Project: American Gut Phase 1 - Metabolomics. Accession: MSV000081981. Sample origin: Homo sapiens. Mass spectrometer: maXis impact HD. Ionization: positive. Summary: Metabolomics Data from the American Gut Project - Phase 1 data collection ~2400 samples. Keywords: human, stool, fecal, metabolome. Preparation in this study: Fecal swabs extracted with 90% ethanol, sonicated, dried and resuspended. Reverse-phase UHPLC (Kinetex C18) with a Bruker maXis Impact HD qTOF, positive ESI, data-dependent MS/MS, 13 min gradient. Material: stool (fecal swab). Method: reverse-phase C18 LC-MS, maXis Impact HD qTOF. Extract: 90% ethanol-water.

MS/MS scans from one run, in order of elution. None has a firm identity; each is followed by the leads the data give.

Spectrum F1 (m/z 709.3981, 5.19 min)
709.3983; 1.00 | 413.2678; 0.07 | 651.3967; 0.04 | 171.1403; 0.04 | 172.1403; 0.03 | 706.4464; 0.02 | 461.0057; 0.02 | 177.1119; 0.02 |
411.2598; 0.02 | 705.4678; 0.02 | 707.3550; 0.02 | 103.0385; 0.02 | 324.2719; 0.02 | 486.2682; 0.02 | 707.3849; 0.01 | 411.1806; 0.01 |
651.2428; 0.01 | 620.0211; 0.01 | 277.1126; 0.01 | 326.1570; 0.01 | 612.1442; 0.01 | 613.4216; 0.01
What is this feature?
Tentative composition C32H62NaO15+. This ion alone may not settle the call.

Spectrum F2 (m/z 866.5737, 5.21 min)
171.1380; 1.00 C10H19O2+ | 866.5648; 0.73 C40H84NO18+ precursor | 89.0600; 0.15 C4H9O2+ | 172.1434; 0.13 | 849.5269; 0.13 | 336.1266; 0.09 C13H22NO9+ | 314.1696; 0.07 | 771.4922; 0.07 |
796.8323; 0.07 | 793.3300; 0.06 | 750.3752; 0.06 | 569.3662; 0.06 | 574.7102; 0.06 | 176.9736; 0.06 | 324.2614; 0.06 | 141.0933; 0.05 |
165.0909; 0.05 C10H13O2+ | 330.7934; 0.05 | 187.1488; 0.05 C14H19+ | 263.1759; 0.05 | 336.2072; 0.05 | 481.5703; 0.05
Which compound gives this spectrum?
Tentative composition C40H84NO18+. A better scan would help confirm this. (p = 0.61).
Possible structures for C40H80O18 [M+NH4]+ (probability): CCCCCCCC(=O)OCCOCCOCCOCCOCCOCCOCCOCCOCCOCCOCCOCCOCCOCCOCCOCCO 0.38; none of these 0.62

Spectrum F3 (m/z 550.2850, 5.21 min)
173.1332; 1.00 C13H17+ | 473.2379; 0.55 C23H37O10+ (loss of C2H7NO2) | 117.0684; 0.21 | 474.2405; 0.20 | 171.1193; 0.13 | 233.1521; 0.13 C15H21O2+ | 495.2183; 0.12 | 131.0825; 0.11 |
411.2274; 0.10 | 174.1346; 0.10 | 433.2148; 0.09 | 547.2781; 0.09 | 550.2910; 0.09 C25H44NO12+ precursor | 435.1960; 0.08 | 471.2664; 0.08 | 547.3475; 0.08 |
493.2498; 0.08 | 234.1519; 0.08 | 491.2455; 0.08 C23H39O11+ (loss of C2H5NO) | 143.0837; 0.07 | 353.1938; 0.07 C19H29O6+ | 413.2241; 0.07
Which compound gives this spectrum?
Tentative composition C25H44NO12+. A better scan would help confirm this. (p = 0.81)

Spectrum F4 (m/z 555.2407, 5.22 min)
555.2426; 1.00 C25H40NaO12+ precursor | 553.2653; 0.32 | 173.1312; 0.25 C13H17+ | 495.2211; 0.25 | 435.1962; 0.12 C21H32NaO8+ | 131.0849; 0.07 C10H11+ | 375.1759; 0.07 C19H28NaO6+ | 493.2381; 0.06 C24H38NaO9+ (loss of CH2O3) |
145.1009; 0.06 C11H13+ | 174.1335; 0.05 | 496.2411; 0.05 | 373.1912; 0.04 | 89.0597; 0.04 C4H9O2+ | 171.1387; 0.03 | 313.1783; 0.03 C18H26NaO3+ | 436.2209; 0.03 |
552.2471; 0.03 | 231.1729; 0.03 | 434.2343; 0.03 | 255.1396; 0.02 | 553.3290; 0.02 | 316.1574; 0.02
What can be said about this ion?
Tentative composition C25H40NaO12+. A better scan would help confirm this. (p = 0.79)

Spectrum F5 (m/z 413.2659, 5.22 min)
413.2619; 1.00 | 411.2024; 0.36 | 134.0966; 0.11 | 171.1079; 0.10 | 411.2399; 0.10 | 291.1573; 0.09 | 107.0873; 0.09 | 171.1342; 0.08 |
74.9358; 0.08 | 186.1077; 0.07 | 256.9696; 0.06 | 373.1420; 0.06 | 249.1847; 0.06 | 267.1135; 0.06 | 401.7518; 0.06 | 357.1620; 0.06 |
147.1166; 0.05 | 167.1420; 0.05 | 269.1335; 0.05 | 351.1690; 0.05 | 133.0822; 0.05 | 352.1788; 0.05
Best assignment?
Small ions: 147.1166 C11H15+, 134.0966 C9H12N+.

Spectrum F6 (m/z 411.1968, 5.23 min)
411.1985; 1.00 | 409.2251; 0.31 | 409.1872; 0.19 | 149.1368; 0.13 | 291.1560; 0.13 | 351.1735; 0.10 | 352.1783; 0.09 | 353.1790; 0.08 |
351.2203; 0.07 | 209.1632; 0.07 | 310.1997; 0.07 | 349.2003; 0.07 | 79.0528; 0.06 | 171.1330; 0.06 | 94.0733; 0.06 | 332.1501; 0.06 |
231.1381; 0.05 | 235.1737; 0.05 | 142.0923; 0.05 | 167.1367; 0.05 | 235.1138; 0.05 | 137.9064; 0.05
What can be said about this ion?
The ion is C19H32NaO8+. A better scan would help confirm this.

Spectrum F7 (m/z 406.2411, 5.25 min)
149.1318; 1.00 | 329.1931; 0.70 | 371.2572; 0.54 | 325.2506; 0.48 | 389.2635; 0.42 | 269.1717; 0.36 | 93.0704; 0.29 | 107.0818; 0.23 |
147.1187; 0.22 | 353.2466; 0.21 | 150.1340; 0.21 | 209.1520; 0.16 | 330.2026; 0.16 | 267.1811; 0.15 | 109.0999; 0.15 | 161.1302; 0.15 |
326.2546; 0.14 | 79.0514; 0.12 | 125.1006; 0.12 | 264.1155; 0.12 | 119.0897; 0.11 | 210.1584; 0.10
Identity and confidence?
C19H36NO8+; most likely C19H32O8 as [M+NH4]+. No structure assigned. Much of the strong signal is not assigned to this ion.

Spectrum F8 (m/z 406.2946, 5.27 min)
371.2565; 1.00 C24H35O3+ (loss of H2O + NH3) | 389.2692; 0.65 C24H37O4+ (loss of NH3) | 149.1313; 0.43 C11H17+ | 269.1741; 0.39 C15H25O4+ | 325.2543; 0.34 | 353.2503; 0.32 | 406.2890; 0.23 | 147.1160; 0.21 C11H15+ |
329.1897; 0.20 | 209.1525; 0.19 C13H21O2+ | 211.1474; 0.19 C16H19+ | 372.2625; 0.19 | 329.2242; 0.15 | 150.1383; 0.15 | 326.2510; 0.15 | 145.0997; 0.14 |
107.0855; 0.14 C8H11+ | 349.1968; 0.12 | 213.1695; 0.10 | 214.1663; 0.09 | 336.2388; 0.09 | 327.2122; 0.08
What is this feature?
The ion is C24H40NO4+. A better scan would help confirm this. (p = 0.95).
Possible structures for C24H36O4 [M+NH4]+ (probability): 3,12-Diketocholanic acid, CC(CCC(=O)O)C1CCC2C3CCC4CC(=O)CCC4(C)C3CC(=O)C12C 0.20; 7alpha-hydroxy-3-oxochol-4-en-24-oate, CC(CCC(=O)O)C1CCC2C3C(O)CC4=CC(=O)CCC4(C)C3CCC12C 0.05; 3,7-Diketocholanic acid, CC(CCC(=O)O)C1CCC2C3C(=O)CC4CC(=O)CCC4(C)C3CCC12C 0.05; none of these 0.70

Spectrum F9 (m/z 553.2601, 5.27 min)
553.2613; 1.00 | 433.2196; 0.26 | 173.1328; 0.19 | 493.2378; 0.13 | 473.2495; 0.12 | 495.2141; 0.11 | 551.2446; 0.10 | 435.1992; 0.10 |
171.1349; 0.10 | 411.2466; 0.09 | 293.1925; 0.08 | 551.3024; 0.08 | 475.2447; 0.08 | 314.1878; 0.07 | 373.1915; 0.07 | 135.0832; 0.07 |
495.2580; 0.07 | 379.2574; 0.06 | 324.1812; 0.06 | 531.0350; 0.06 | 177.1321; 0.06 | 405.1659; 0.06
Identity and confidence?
The ion is C26H42NaO11+. A better scan would help confirm this.

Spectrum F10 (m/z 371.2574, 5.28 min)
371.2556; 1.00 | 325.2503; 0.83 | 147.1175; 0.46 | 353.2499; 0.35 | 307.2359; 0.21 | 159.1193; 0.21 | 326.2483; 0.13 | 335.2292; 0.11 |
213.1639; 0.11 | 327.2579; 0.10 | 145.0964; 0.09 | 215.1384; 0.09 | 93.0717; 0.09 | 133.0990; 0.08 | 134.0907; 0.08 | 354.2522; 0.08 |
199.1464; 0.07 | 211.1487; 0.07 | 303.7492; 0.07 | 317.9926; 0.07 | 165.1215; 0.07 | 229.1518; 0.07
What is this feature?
The ion is C24H35O3+.

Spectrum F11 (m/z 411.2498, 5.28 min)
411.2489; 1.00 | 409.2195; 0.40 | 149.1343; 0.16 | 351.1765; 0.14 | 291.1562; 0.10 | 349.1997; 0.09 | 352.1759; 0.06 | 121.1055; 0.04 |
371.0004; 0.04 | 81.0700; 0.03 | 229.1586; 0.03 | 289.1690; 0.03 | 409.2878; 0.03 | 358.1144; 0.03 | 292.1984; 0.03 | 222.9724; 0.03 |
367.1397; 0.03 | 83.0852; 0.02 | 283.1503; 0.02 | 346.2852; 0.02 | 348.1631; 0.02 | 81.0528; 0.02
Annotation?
Tentative composition C24H36NaO4+. A better scan would help confirm this.

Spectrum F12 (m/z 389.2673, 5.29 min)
371.2567; 1.00 C24H35O3+ (loss of H2O) | 325.2514; 0.36 C23H33O+ (loss of CH2O2 + H2O) | 372.2608; 0.24 | 353.2493; 0.16 | 326.2525; 0.07 | 354.2495; 0.07 | 147.1167; 0.07 C11H15+ | 389.2698; 0.06 C24H37O4+ precursor |
335.2417; 0.06 | 307.2425; 0.05 C23H31+ (loss of CH6O4) | 145.1057; 0.03 | 387.2900; 0.03 | 175.1482; 0.03 | 225.1629; 0.03 | 149.1320; 0.03 | 173.1322; 0.02 |
355.2476; 0.02 | 387.2182; 0.02 | 313.1633; 0.02 | 245.1504; 0.02
Which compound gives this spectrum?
C24H37O4+; most likely C24H36O4 as [M+H]+. No structure assigned. A better scan would help confirm this. (p = 0.76).
Possible structures for C24H36O4 [M+H]+ (probability): 3,12-Diketocholanic acid, CC(CCC(=O)O)C1CCC2C3CCC4CC(=O)CCC4(C)C3CC(=O)C12C 0.23; 9(11),(5beta)-Cholenic acid-3alpha-ol-12-one, CC(CCC(=O)O)C1CCC2C3CCC4CC(O)CCC4(C)C3=CC(=O)C12C 0.06; 3beta-Hydroxy-7-oxochol-5-en-24-oic Acid, CC(CCC(=O)O)C1CCC2C3C(=O)C=C4CC(O)CCC4(C)C3CCC12C 0.06; 3alpha-Hydroxy-15-oxo-5beta-chol-8-en-24-oic Acid, CC(CCC(=O)O)C1CC(=O)C2C3=C(CCC21C)C1(C)CCC(O)CC1CC3 0.04; none of these 0.61

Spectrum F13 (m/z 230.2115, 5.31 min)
230.2110; 1.00 C13H28NO2+ precursor | 202.2158; 0.48 C12H28NO+ (loss of CO) | 212.2015; 0.16 C13H26NO+ (loss of H2O) | 86.0594; 0.11 C4H8NO+ | 173.0324; 0.10 | 161.0951; 0.10 | 128.0704; 0.09 | 190.1144; 0.08 |
212.2419; 0.08 | 213.2061; 0.08 | 185.1523; 0.07 C11H21O2+ (loss of C2H7N) | 188.1230; 0.06 | 213.0922; 0.06 | 146.0812; 0.06
What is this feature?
Tentative composition C13H28NO2+. (p = 0.89).
Possible structures for C13H27NO2 [M+H]+ (probability): 3-hydroxy-N-nonylbutanamide, CCCCCCCCCNC(=O)CC(C)O 0.06; N-(2-hydroxypropyl)decanamide, CCCCCCCCCC(=O)NCC(C)O 0.04; 5-hydroxy-N-methyldodecanamide, CCCCCCCC(O)CCCC(=O)NC 0.03; CCCCCCC(O)CC(=O)NCC(C)C (in silico) 0.03; none of these 0.84

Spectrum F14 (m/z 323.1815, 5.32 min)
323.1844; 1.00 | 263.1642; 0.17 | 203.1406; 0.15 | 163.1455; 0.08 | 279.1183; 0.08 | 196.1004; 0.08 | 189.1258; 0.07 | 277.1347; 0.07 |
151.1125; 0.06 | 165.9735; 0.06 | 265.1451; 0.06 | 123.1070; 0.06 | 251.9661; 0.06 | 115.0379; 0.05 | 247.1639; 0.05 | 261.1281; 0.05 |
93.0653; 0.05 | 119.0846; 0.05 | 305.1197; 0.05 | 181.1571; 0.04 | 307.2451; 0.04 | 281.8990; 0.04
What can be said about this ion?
Tentative composition C16H28NaO5+. A better scan would help confirm this.

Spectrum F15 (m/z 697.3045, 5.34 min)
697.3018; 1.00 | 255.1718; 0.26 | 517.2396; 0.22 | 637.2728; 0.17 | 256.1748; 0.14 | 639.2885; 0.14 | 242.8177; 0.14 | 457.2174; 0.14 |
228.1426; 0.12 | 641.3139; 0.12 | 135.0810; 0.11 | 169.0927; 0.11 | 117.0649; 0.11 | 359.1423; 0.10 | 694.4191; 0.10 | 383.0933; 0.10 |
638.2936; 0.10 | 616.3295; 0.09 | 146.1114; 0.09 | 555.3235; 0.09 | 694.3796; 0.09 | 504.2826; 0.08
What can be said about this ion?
Tentative composition C32H50NaO15+. A better scan would help confirm this.

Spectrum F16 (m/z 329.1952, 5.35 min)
149.1322; 1.00 C11H17+ | 93.0697; 0.13 C7H9+ | 150.1340; 0.13 | 107.0859; 0.09 C8H11+ | 109.1013; 0.07 C8H13+ | 81.0697; 0.04 C6H9+ | 79.0539; 0.04 C6H7+ | 121.1001; 0.04 C9H13+ |
91.0539; 0.04 | 189.1642; 0.04 | 208.1774; 0.02 | 133.1051; 0.02 | 95.0842; 0.02 | 105.0453; 0.02
Identity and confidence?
C17H29O6+; most likely C17H28O6 as [M+H]+. No structure assigned. Likely class: Carboxylic acids and derivatives. (p = 0.87)

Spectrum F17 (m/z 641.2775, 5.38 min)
641.2774; 1.00 C29H46NaO14+ precursor | 639.2991; 0.41 | 199.1470; 0.24 C15H19+ | 581.2570; 0.22 | 259.1686; 0.12 C17H23O2+ | 145.0984; 0.11 | 461.2084; 0.10 | 521.2365; 0.08 |
579.2812; 0.07 | 129.0686; 0.06 C10H9+ | 522.2368; 0.05 | 463.2621; 0.05 | 206.0592; 0.05 | 158.1098; 0.05 | 201.1523; 0.05 | 143.0851; 0.05 C11H11+ |
146.1046; 0.05 | 117.0667; 0.04 | 402.2083; 0.04 | 133.1004; 0.04 C10H13+ | 401.1907; 0.04 C21H30NaO6+ | 119.0830; 0.04
Annotation?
Tentative composition C29H46NaO14+. A better scan would help confirm this. (p = 0.60)

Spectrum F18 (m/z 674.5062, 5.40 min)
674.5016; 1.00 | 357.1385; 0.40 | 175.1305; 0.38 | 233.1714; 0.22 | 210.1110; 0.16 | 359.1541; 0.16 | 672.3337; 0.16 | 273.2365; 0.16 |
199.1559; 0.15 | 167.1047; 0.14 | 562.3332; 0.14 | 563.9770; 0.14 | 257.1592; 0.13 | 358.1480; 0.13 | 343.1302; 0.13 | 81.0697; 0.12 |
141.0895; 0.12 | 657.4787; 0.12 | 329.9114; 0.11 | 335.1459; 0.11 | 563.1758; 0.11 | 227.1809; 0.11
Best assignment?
Tentative composition C33H72NO12+. A better scan would help confirm this.

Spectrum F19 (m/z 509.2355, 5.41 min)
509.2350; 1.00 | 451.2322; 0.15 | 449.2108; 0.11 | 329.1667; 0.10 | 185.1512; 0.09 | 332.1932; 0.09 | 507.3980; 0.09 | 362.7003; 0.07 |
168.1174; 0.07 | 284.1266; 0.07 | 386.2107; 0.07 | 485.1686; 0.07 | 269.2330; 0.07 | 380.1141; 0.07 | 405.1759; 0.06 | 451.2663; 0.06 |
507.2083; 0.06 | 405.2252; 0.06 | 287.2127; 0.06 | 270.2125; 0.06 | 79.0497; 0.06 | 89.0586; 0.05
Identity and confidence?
Tentative composition C24H38NaO10+. A better scan would help confirm this.

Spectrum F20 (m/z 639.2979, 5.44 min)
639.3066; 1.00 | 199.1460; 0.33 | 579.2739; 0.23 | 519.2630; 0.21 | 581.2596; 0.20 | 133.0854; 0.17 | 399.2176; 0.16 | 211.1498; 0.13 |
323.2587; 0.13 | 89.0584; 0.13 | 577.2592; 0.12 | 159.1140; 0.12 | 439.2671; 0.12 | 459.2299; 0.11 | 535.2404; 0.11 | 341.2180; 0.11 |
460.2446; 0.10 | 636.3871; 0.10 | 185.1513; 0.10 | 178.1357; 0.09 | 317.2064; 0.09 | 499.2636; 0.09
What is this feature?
Neutral losses: C2H4O2 to 579.2739.

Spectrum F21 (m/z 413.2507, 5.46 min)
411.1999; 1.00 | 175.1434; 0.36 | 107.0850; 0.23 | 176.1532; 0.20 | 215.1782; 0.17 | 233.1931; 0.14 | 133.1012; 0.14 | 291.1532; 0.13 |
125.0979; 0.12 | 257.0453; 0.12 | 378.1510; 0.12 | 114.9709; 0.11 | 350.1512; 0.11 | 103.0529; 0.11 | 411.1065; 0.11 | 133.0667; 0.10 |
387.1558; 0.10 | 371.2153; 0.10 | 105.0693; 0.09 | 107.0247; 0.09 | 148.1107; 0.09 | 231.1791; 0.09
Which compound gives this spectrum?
The ion is C22H37O7+. A better scan would help confirm this. Much of the strong signal is not assigned to this ion.

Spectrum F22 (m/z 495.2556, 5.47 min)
495.2563; 1.00 C27H37F2O6+ precursor | 175.1483; 0.36 | 375.2092; 0.19 C26H28FO+ | 435.2346; 0.18 C25H33F2O4+ (loss of C2H4O2) | 437.2111; 0.13 C24H31F2O5+ (loss of C3H6O) | 235.1747; 0.12 | 436.2368; 0.12 | 295.1903; 0.10 |
446.1671; 0.10 | 377.1954; 0.09 C21H29O6+ | 176.1504; 0.08 | 145.1015; 0.08 | 416.2320; 0.07 | 493.2297; 0.07 | 376.2209; 0.06 | 415.2428; 0.06 C26H33F2O2+ (loss of CH4O4) |
193.1595; 0.05 | 133.0983; 0.05 | 215.1802; 0.05 | 453.1195; 0.05 | 151.1152; 0.05 | 493.2831; 0.05
Best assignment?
Tentative composition C27H37F2O6+. (p = 0.58).
Possible structures for C27H36F2O6 [M+H]+ (probability): CC(F)(F)C(=O)OC1C2CC3CC1CC(C(=O)OCC1COC4(O1)C1CC5CC(C1)CC4C5)(C3)C2 0.15; none of these 0.85
